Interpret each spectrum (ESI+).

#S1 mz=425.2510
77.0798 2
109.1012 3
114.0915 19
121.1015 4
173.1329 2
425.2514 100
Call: By mass alone: 173.1329 C13H17+, 114.0915 C6H12NO+, 109.1012 C8H13+. RT 3.1 min.

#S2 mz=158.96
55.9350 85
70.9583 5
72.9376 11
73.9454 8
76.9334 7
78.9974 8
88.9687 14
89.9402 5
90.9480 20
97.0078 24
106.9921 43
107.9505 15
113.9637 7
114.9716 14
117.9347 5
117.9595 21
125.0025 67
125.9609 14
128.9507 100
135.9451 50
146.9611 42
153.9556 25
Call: Likely inorganic or metal-containing ion. (p = 0.80). RT 3.1 min.

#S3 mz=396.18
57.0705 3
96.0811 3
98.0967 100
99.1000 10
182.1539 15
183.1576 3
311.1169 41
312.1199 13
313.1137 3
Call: By mass alone: 98.0967 C6H12N+. RT 3.2 min.

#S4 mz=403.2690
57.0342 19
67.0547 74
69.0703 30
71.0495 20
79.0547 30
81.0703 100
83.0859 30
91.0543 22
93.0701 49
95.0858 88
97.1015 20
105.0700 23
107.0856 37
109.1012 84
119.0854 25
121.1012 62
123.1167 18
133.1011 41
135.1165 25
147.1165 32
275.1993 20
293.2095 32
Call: By mass alone: 147.1165 C11H15+, 123.1167 C9H15+, 119.0854 C9H11+, 109.1012 C8H13+, 107.0856 C8H11+, 105.0700 C8H9+, 97.1015 C7H13+, 95.0858 C7H11+, 93.0701 C7H9+, 91.0543 C7H7+, 83.0859 C6H11+, 81.0703 C6H9+, 79.0547 C6H7+, 71.0495 C4H7O+, 69.0703 C5H9+, 67.0547 C5H7+. Often a marker: 91.0543 (benzyl or tropylium); isomers are possible. RT 3.1 min.

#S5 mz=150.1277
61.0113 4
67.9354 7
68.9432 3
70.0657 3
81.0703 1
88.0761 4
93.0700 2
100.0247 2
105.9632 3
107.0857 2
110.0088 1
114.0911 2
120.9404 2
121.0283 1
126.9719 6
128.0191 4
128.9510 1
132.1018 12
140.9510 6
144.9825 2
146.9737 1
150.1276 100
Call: By mass alone: 107.0857 C8H11+, 93.0700 C7H9+, 81.0703 C6H9+, 70.0657 C4H8N+. Often a marker: 70.0657 (proline immonium); isomers are possible. RT 3.2 min.

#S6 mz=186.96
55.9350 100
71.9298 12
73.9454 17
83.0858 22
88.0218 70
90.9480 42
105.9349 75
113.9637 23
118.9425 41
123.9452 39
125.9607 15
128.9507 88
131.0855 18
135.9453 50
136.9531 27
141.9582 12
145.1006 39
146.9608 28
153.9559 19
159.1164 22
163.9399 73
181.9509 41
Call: Likely inorganic or metal-containing ion. (p = 0.80). RT 3.1 min.

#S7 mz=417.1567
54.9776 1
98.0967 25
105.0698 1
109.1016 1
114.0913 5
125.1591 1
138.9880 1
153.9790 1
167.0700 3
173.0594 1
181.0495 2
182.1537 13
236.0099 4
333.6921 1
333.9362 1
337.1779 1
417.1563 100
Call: By mass alone: 114.0913 C6H12NO+, 98.0967 C6H12N+. RT 3.2 min.

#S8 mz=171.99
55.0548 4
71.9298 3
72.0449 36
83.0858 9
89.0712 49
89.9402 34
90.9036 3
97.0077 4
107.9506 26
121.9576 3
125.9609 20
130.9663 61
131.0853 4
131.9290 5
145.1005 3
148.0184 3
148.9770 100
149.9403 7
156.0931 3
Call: Likely inorganic or metal-containing ion. (p = 0.80). RT 3.1 min.

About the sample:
Organism: Euphorbiaceae
MS platform: Q-Exactive Plus
Preparation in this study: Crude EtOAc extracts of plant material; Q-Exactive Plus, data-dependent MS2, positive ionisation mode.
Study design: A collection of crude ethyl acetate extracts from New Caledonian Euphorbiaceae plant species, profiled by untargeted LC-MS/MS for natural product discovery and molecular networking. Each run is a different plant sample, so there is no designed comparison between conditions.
Setting: New Caledonia
Material: plant crude extract
Extract: ethyl acetate
Method: Q-Exactive Plus, ddMS2, positive mode
Study: New Caledonian Euphorbiaceae part1
